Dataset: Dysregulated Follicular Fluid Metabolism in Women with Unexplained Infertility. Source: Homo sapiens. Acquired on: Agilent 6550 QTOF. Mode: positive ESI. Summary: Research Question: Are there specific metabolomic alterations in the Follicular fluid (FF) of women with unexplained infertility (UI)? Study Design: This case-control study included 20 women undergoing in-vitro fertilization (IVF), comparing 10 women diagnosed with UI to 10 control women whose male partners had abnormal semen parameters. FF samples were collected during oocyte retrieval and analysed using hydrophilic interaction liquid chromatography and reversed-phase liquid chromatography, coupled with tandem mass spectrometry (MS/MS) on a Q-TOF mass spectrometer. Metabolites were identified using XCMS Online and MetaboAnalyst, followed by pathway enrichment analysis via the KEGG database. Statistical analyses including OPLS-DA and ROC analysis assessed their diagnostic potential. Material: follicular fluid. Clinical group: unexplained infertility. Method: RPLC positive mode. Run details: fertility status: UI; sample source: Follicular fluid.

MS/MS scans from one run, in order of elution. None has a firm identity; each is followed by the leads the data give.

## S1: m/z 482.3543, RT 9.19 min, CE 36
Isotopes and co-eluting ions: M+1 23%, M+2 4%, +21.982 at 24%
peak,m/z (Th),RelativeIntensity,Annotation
1,104.1055,100,C5H14NO+
2,124.9972,48,
3,184.0696,38,
4,166.0601,19,C9H10O3+•
5,105.1077,7,
6,240.0927,7,
7,181.0234,6,
8,105.0320,3,
9,211.1068,2,
10,223.1070,2,
11,480.3333,2,
12,111.1134,2,
Tentatively the lipid LPC O-16:0 (C24H52NO6P, [M+H]+). A better scan would help confirm this. Confidence 0.63.

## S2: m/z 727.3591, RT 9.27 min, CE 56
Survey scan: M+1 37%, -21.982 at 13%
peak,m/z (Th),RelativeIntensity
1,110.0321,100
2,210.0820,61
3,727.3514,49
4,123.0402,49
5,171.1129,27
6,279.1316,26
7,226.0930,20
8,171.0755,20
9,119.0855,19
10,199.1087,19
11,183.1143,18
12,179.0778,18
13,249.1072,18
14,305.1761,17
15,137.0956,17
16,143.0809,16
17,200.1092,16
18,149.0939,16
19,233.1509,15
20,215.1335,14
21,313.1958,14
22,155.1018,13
By mass alone: 137.0956 C9H13O+.

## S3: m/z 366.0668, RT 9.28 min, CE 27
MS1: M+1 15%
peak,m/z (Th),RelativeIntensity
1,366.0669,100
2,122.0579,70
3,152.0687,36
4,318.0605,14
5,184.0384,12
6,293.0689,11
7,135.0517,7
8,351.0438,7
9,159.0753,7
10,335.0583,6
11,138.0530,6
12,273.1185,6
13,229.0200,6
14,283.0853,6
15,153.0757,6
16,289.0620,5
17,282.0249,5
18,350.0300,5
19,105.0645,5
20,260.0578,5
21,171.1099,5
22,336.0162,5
By mass alone: 105.0645 C3H9N2O2+. Ranked ion formulas (unconfirmed): C14H16N5O3S2+, score 0.12.

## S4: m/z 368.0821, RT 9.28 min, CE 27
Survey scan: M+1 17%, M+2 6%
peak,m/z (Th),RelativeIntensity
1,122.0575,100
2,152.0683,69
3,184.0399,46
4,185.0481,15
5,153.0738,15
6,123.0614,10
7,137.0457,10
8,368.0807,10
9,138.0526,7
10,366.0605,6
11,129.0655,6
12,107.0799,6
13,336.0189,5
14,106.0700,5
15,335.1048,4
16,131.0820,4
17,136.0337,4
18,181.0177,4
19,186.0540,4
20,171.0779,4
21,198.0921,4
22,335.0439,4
Ion formula C16H16F2N3O3S+; adduct and structure open.

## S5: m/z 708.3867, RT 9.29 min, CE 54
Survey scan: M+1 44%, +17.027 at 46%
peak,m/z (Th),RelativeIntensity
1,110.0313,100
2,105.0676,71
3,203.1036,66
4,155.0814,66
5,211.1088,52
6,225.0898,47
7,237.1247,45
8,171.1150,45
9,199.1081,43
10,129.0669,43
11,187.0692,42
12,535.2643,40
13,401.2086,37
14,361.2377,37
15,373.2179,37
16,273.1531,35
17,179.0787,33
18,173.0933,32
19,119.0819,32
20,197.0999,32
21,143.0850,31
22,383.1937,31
By mass alone: 171.1150 C13H15+, 143.0850 C11H11+.

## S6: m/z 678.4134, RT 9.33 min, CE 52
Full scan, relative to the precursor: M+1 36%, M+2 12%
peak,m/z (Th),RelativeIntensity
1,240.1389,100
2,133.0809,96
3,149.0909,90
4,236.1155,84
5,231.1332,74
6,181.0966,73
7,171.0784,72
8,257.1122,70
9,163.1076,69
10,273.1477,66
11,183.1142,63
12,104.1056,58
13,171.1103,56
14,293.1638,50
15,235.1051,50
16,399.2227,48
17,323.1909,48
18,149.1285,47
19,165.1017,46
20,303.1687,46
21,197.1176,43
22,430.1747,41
By mass alone: 149.0909 C5H13N2O3+, 104.1056 C5H14NO+. Possible markers: 104.1056 (choline).

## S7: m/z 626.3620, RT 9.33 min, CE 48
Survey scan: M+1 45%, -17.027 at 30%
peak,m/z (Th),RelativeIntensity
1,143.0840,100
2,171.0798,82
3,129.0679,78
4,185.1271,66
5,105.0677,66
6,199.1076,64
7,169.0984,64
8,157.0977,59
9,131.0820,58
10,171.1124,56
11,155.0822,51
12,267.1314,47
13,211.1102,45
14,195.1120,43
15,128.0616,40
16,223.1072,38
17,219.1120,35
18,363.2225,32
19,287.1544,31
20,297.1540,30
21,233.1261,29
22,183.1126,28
By mass alone: 143.0840 C11H11+, 129.0679 C10H9+.

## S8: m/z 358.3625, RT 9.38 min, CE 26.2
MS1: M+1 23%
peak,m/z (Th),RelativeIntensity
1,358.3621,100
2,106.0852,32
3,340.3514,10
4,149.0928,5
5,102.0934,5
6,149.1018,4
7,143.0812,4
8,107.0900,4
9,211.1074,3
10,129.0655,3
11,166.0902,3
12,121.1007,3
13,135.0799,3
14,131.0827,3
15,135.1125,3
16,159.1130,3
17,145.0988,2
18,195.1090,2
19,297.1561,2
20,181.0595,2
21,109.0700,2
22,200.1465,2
Precursor loses H2O to 340.3514. By mass alone: 135.0799 C9H11O+, 121.1007 C9H13+, 106.0852 C4H12NO2+.
